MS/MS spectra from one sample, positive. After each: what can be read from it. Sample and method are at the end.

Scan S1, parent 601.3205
449.0824:999 311.0523:817 169.0983:448[C8H13N2O2+] 415.2198:423[C18H31N4O7+] 313.0668:401[C12H13N2O8+] 450.0903:303 268.1648:267[C11H20N6O2+•] 247.1272:231 141.0999:213 257.0442:182[C14H9O5+]
ID: Best ion formula, uncertain: C26H45N6O10+. Another ion of the same compound would help confirm this. (p = 0.70). Retention 3.0 min.

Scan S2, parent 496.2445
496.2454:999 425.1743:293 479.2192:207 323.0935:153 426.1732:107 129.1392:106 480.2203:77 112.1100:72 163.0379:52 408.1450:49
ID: Ion C27H34N3O6+, likely [M+H]+ of C27H33N3O6; structure open. Retention 3.4 min.

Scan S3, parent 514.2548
259.0963:999[C15H15O4+] 496.2445:568[C27H34N3O6+ loss of H2O] 514.2550:436[C27H36N3O7+ precursor] 497.2452:258 372.1927:232[C20H26N3O4+] 425.1687:168 265.0852:150[C15H11N3O2+•] 198.1235:149[C9H16N3O2+] 325.1081:131[C19H17O5+] 260.0995:125
ID: Best ion formula, uncertain: C27H36N3O7+. (p = 0.65). Retention 3.3 min.

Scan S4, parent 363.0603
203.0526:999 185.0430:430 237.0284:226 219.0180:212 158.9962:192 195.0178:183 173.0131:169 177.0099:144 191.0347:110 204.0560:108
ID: Likely metal adduct ion. This scan alone may not settle the call. (p = 0.79). Retention 0.7 min.

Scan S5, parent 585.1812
123.0437:999[C7H7O2+] 291.0869:657[C15H15O6+] 165.0543:493[C9H9O3+] 169.0500:278[C8H9O4+] 127.0388:161[C6H7O3+] 292.0906:114 124.0461:84 166.0579:78 369.0977:52 115.0396:52[C5H7O3+]
ID: [M+H]+ of C26H32O15; a weak lead is 3-hydroxyphloretin 2'-O-xylosylglucoside, O=C(CCc1ccc(O)c(O)c1)c1c(O)cc(O)cc1OC1OC(COC2OCC(O)C(O)C2O)C(O)C(O)C1O or something close to it. Class: Flavonoids. (p = 0.52). Retention 3.7 min.

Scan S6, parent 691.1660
369.0609:999[C19H13O8+] 359.0766:975[C18H15O8+] 283.0600:766[C16H11O5+] 421.0931:506[C23H17O8+] 239.0562:499[C11H11O6+] 521.1077:485[C27H21O11+] 259.0591:473 139.0391:438[C7H7O3+] 301.0722:365[C16H13O6+] 299.0556:304[C16H11O6+]
ID: Ion C35H31O15+, likely [M+H]+ of C35H30O15; structure open. (p = 0.90). Retention 3.2 min.

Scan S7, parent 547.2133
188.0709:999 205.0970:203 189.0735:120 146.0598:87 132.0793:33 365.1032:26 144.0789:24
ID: By mass alone: 146.0598 C9H8NO+. No formula scored well. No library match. Retention 0.9 min.

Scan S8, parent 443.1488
161.0598:999[C10H9O2+] 133.0649:299[C9H9O+] 193.0860:225[C11H13O3+] 162.0632:106 105.0703:80[C8H9+] 251.0697:73[C8H15N2O5S+] 122.0270:41[C3H8NO2S+] 130.0501:40[C5H8NO3+] 134.0683:29 194.0889:27
ID: Ion C19H27N2O8S+, likely [M+H]+ of C19H26N2O8S; structure open. (p = 0.88). Retention 3.6 min.
Possible structures for C19H26N2O8S [M+H]+ (probability): N-gamma-glutamyl-S-sinapyl-cysteine, COc1cc(C=CCSCC(NC(=O)CCC(N)C(=O)O)C(=O)O)cc(OC)c1O 27% | none of these 73%

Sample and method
Source given for the study: food metagenome
Mass spectrometer: maXis
Study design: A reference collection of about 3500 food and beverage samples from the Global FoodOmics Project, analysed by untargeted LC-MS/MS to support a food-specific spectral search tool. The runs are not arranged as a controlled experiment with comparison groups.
Extract: ethanol
Method: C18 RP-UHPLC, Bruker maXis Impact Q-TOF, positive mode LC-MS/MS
Material: food and beverage
Title: Global Foodomics dataset 3500
